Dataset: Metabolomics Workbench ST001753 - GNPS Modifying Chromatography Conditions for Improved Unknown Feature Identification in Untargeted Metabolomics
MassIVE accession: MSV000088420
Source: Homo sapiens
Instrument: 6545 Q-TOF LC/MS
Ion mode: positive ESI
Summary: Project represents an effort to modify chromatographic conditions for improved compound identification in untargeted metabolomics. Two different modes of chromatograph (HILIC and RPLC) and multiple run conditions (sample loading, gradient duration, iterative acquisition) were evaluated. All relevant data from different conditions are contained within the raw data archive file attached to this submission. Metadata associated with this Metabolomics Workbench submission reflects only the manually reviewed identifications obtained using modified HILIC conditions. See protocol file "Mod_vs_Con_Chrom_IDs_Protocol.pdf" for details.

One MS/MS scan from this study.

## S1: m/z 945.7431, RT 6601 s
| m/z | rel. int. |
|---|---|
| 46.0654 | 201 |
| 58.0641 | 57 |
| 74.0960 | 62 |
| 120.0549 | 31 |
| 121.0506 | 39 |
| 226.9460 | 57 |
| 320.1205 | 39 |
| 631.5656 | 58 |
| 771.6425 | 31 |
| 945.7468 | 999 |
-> Small ions: 121.0506 C5H5N4+, 120.0549 C6H6N3+, 74.0960 C4H12N+, 46.0654 C2H8N+. Formula: undetermined. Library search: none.
